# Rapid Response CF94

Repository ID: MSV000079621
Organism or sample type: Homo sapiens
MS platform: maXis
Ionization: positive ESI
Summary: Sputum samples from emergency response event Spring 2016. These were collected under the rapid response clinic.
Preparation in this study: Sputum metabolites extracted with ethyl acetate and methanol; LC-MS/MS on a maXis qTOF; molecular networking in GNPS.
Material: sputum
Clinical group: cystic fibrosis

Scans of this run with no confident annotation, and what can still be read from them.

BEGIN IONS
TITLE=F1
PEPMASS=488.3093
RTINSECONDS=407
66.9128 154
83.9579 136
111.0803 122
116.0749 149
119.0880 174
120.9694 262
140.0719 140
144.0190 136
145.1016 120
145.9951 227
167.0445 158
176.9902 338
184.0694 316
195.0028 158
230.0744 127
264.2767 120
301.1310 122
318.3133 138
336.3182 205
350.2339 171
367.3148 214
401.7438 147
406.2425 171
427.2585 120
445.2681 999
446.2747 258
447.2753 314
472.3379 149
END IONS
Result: A weak lead: LPE O-18:1, C23H48NO6P, [M+Na]+.

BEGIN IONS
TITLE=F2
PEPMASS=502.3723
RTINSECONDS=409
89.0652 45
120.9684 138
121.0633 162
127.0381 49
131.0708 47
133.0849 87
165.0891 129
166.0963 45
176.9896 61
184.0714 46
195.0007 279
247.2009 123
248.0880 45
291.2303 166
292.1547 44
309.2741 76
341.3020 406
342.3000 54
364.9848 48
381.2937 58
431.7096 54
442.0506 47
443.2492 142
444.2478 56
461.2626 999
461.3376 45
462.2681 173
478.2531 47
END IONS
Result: Tentative composition C27H52NO7+. The call may need more than this one scan. Some main peaks are unassigned, so the spectrum may be mixed.

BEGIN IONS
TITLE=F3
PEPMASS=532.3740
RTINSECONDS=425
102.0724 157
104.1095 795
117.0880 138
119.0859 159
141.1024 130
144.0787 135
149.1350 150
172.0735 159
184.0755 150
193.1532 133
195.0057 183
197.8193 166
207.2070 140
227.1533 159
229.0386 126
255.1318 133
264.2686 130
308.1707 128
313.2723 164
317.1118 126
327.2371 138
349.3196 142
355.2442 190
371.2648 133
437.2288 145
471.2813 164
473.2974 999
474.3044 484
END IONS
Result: The ion is C26H56NNaO6P+.

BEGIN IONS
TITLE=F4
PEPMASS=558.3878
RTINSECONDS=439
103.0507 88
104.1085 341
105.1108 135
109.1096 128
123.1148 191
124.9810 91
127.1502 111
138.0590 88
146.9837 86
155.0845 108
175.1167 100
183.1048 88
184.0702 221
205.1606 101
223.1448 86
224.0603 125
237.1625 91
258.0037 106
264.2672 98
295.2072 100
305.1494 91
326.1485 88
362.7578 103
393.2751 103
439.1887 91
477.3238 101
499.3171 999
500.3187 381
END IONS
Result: Tentative composition C28H58NNaO6P+.

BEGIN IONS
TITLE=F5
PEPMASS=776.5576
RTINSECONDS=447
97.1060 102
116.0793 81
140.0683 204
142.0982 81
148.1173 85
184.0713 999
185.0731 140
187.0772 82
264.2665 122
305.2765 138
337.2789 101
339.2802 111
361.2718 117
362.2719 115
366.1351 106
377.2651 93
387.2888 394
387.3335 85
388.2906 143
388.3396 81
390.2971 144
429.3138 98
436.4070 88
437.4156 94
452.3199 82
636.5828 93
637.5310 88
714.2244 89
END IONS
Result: Tentative composition C45H79NO7P+.

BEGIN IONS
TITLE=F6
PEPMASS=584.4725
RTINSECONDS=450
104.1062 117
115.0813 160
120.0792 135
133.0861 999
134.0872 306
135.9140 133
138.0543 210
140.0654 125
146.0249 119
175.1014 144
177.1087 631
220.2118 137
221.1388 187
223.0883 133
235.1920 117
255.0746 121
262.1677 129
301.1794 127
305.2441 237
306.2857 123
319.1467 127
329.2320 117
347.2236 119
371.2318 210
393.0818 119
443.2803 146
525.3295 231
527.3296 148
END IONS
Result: Tentative composition C30H66NO9+. Some main peaks are unassigned, so the spectrum may be mixed.

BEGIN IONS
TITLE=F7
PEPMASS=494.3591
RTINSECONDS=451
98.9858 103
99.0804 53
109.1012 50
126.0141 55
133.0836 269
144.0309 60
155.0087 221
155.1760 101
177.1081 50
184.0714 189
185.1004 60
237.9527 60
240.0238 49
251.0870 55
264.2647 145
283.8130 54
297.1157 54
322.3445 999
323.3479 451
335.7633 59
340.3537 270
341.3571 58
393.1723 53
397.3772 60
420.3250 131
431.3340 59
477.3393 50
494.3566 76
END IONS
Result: Tentative composition C25H53NO6P+.

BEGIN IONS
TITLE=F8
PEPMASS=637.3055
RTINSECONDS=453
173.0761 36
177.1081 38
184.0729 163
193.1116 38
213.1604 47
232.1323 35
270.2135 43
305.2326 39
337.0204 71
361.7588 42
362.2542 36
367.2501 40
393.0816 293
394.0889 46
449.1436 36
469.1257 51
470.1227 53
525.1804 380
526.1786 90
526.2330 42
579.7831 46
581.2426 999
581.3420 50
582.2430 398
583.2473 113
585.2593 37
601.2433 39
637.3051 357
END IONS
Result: Tentative composition C33H51O8P2+.
Possible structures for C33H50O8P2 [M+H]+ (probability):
- CC(C)(C)c1ccc(OP2(=O)OCC3(CO2)COP(=O)(Oc2ccc(C(C)(C)C)cc2C(C)(C)C)OC3)c(C(C)(C)C)c1, p=0.47
- something else, p=0.53
Assigned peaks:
- 525.1804 C25H35O8P2+ (loss of C8H16)
- 581.2426 C29H43O8P2+ (loss of C4H8)
- 637.3051 C33H51O8P2+ (precursor)
